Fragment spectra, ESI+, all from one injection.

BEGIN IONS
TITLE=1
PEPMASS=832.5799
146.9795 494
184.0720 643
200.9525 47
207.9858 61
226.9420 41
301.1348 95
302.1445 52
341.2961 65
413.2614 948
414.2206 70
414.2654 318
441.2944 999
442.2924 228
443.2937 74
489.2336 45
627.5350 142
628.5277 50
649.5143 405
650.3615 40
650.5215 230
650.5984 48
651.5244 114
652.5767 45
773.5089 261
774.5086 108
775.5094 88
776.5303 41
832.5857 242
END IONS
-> Likely the lipid PC 40:7 (C48H82NO8P, [M+H]+). RT = 8.5 min.
Fragment ions: 184.0720: C5H15NO4P+ | 627.5350: C41H71O4+ | 628.5277: C40H70NO4+ | 650.5215: C39H73NO4P+ | 773.5089: C45H74O8P+ (C3H9N lost) | 774.5086: C44H73NO8P+ (C4H10 lost) | 832.5857: C48H83NO8P+ (precursor)

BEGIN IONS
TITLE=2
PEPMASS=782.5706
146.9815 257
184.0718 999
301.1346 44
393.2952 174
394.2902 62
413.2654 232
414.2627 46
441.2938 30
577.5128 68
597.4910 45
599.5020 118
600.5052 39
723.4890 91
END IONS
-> Likely the lipid PC 36:4 (C44H80NO8P, [M+H]+). This scan alone may not settle the call. RT = 8.4 min.
Fragment ions: 184.0718: C5H15NO4P+ | 597.4910: C39H65O4+ | 599.5020: C39H67O4+ | 723.4890: C41H72O8P+ (C3H9N lost)

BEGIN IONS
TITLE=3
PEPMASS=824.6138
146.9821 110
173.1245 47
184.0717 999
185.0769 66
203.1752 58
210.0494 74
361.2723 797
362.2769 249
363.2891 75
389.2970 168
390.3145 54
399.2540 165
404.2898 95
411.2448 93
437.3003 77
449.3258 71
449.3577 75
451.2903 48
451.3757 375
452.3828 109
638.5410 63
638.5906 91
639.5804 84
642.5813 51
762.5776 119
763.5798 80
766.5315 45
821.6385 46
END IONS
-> Best ion formula, uncertain: C47H87NO8P+. RT = 7.9 min.
Fragment ions: 184.0717: C5H15NO4P+ | 361.2723: C23H37O3+ | 363.2891: C23H39O3+ | 399.2540: C25H35O4+ | 404.2898: C21H43NO4P+ | 449.3258: C27H45O5+ | 451.3757: C28H51O4+ | 452.3828: C24H55NO4P+ | 639.5804: C40H80O3P+ | 642.5813: C42H76NO3+ | 762.5776: C45H81NO6P+ (C2H6O2 lost) | 766.5315: C43H77NO8P+ (C4H10 lost)

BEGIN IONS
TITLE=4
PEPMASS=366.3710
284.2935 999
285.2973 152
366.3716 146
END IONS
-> Likely N-cyclohexyloctadecanamide, CCCCCCCCCCCCCCCCCC(=O)NC1CCCCC1 or a close isomer (C24H47NO, [M+H]+). RT = 8.6 min.
Structure candidates for C24H47NO [M+H]+, most likely first: N-cyclohexyloctadecanamide, CCCCCCCCCCCCCCCCCC(=O)NC1CCCCC1 (0.78) | none of these (0.22)
Fragment ions: 284.2935: C18H38NO+ (C6H10 lost) | 366.3716: C24H48NO+ (precursor)

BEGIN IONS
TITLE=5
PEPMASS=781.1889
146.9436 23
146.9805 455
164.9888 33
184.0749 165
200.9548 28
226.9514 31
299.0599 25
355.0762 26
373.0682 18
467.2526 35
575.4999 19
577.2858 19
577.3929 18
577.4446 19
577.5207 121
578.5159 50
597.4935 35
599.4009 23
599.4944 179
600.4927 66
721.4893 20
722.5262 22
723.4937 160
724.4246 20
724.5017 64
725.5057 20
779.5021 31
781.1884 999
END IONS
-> Reads as siloxane background ion. This scan alone may not settle the call. RT = 8.9 min

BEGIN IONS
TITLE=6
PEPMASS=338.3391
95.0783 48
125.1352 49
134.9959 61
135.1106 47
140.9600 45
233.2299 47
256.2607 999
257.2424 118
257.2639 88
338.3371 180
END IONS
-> Likely N-cyclohexylhexadecanamide, CCCCCCCCCCCCCCCC(=O)NC1CCCCC1 or a close isomer (C22H43NO, [M+H]+). This scan alone may not settle the call. RT = 8.1 min.
Structure candidates for C22H43NO [M+H]+, most likely first: N-cyclohexylhexadecanamide, CCCCCCCCCCCCCCCC(=O)NC1CCCCC1 (0.70) | none of these (0.30)
Fragment ions: 256.2607: C16H34NO+ (C6H10 lost)

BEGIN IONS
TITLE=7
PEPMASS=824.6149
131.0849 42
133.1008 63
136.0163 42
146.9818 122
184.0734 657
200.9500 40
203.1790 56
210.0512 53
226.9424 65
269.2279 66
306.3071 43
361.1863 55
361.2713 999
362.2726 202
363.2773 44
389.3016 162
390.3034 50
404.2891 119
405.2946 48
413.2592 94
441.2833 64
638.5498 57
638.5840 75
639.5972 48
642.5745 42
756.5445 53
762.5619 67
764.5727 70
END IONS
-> Best ion formula, uncertain: C47H87NO8P+. RT = 8.4 min.
Fragment ions: 131.0849: C10H11+ | 133.1008: C10H13+ | 136.0163: C3H7NO3P+ | 184.0734: C5H15NO4P+ | 203.1790: C15H23+ | 210.0512: C6H13NO5P+ | 269.2279: C20H29+ | 361.2713: C23H37O3+ | 389.3016: C25H41O3+ | 404.2891: C21H43NO4P+

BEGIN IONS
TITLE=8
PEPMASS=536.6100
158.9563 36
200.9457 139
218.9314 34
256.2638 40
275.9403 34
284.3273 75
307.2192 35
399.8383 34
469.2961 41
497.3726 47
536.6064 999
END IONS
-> Best ion formula, uncertain: C37H78N+. This scan alone may not settle the call. RT = 9.0 min

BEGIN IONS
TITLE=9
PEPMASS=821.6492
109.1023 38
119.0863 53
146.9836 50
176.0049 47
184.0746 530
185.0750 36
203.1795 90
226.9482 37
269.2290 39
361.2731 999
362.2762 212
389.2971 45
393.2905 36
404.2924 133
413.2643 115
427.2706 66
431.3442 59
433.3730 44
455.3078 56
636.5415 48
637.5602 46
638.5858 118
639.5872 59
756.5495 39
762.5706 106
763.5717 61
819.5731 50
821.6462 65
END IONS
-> A weak lead: SM 41:2;O2, C46H91N2O6P, [M+Na]+. This scan alone may not settle the call. RT = 8.6 min.
Fragment ions: 119.0863: C9H11+ | 146.9836: C4H4O4P+ | 203.1795: C15H23+ | 762.5706: C43H82NNaO6P+ (C3H9N lost) | 763.5717: C42H81N2NaO6P+ (C4H10 lost) | 821.6462: C46H91N2NaO6P+ (precursor)

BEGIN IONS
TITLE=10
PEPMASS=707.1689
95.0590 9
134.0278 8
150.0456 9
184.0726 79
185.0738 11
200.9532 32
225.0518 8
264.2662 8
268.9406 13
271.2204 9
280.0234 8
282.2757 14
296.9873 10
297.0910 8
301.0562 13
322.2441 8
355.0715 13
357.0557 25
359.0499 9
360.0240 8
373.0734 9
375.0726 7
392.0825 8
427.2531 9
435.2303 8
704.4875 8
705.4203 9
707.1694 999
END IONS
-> Reads as siloxane background ion. This scan alone may not settle the call. RT = 8.6 min

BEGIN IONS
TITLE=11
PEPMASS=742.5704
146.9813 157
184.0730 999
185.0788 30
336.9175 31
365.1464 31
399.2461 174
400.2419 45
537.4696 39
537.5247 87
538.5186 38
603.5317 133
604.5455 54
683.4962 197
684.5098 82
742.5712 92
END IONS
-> Likely the lipid PC O-34:3 (C42H80NO7P, [M+H]+). RT = 8.0 min.
Fragment ions: 184.0730: C5H15NO4P+ | 537.5247: C35H69O3+ | 603.5317: C39H71O4+ | 683.4962: C39H72O7P+ (C3H9N lost) | 742.5712: C42H81NO7P+ (precursor)

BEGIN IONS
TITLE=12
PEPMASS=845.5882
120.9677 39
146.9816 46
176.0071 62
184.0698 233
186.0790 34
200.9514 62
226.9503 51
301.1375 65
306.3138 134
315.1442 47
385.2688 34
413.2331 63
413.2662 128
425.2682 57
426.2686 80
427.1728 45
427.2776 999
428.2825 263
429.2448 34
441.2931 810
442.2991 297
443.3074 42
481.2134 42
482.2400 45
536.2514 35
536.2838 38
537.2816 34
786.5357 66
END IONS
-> Best ion formula, uncertain: C47H87KN2O6P+. This ion alone may not settle the call. RT = 8.4 min

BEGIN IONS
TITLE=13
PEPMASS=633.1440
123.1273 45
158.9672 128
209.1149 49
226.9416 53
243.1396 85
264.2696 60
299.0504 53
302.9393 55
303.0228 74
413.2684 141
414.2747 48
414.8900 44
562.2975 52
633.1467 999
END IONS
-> Reads as siloxane background ion. This scan alone may not settle the call. RT = 8.1 min

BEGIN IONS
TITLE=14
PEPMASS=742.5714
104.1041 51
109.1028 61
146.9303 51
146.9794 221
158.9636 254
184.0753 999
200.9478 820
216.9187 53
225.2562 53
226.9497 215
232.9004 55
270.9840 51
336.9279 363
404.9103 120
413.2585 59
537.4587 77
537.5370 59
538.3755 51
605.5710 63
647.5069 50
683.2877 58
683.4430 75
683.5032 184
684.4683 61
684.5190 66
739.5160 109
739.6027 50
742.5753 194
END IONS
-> Best ion formula, uncertain: C42H81NO7P+. Much of the strong signal is not assigned to this ion. RT = 9.0 min

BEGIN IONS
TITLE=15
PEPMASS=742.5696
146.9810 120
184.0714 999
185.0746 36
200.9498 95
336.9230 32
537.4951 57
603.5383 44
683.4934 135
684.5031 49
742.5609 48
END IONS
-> Likely the lipid PC O-34:3 (C42H80NO7P, [M+H]+). RT = 8.4 min.
Fragment ions: 184.0714: C5H15NO4P+ | 603.5383: C39H71O4+ | 683.4934: C39H72O7P+ (C3H9N lost)

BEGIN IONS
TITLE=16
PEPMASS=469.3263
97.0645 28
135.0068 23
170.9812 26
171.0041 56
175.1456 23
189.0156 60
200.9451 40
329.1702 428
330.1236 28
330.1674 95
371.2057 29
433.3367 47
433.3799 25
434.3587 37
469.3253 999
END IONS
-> Best ion formula, uncertain: C28H46NaO4+. RT = 8.7 min.
Structure candidates for C28H46O4 [M+Na]+, most likely first: bis(3-ethyl-2-methylheptan-2-yl) benzene-1,2-dicarboxylate, CCCCC(CC)C(C)(C)OC(=O)c1ccccc1C(=O)OC(C)(C)C(CC)CCCC (0.06) | bis(2-propylheptyl) benzene-1,2-dicarboxylate, CCCCCC(CCC)COC(=O)c1ccccc1C(=O)OCC(CCC)CCCCC (0.05) | Didecyl phthalate, CCCCCCCCCCOC(=O)c1ccccc1C(=O)OCCCCCCCCCC (0.04) | bis(3,7-dimethyloctyl) benzene-1,2-dicarboxylate, CC(C)CCCC(C)CCOC(=O)c1ccccc1C(=O)OCCC(C)CCCC(C)C (0.03) | none of these (0.82)
Fragment ions: 97.0645: C6H9O+ | 189.0156: C8H6NaO4+ | 329.1702: C18H26NaO4+ | 469.3253: C28H46NaO4+ (precursor)

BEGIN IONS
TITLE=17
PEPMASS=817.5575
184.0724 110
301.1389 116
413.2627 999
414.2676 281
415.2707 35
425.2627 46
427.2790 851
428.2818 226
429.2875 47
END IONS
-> Best ion formula, uncertain: C47H79NO8P+. RT = 8.3 min

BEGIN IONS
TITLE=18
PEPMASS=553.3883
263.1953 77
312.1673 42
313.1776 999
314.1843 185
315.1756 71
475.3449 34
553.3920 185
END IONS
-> Best ion formula, uncertain: C30H58NaO5S+. RT = 8.9 min.
Structure candidates for C30H58O5S [M+Na]+, most likely first: Didodecyl 3,3'-sulphinylbispropionate, CCCCCCCCCCCCOC(=O)CC[S+]([O-])CCC(=O)OCCCCCCCCCCCC (0.35) | none of these (0.65)
Fragment ions: 263.1953: C15H28NaO2+ | 313.1776: C15H30NaO3S+ | 553.3920: C30H58NaO5S+ (precursor)

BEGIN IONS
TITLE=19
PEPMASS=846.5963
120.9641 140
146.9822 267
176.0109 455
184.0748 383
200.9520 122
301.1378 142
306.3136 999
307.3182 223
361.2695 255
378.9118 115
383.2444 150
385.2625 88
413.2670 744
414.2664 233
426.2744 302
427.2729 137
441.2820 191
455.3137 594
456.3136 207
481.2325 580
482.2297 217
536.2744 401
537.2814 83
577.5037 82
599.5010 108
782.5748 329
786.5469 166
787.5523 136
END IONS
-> Best ion formula, uncertain: C49H85NO8P+. RT = 8.6 min.
Fragment ions: 176.0109: C5H7NO4P+ | 301.1378: C11H26O7P+ | 306.3136: C21H40N+ | 481.2325: C25H38O7P+ | 482.2297: C24H37NO7P+ | 536.2744: C28H43NO7P+ | 599.5010: C39H67O4+ | 782.5748: C44H81NO8P+ (C5H4 lost) | 786.5469: C46H77NO7P+ (C3H8O lost)

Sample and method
Source given for the study: animalia
Mass spectrometer: maXis
Preparation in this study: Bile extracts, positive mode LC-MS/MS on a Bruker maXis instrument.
Material: bile
Method: positive mode LC-MS/MS, maXis
Data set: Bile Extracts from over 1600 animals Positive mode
Tags: Bile Acids, Animals, Bile Salts
Repository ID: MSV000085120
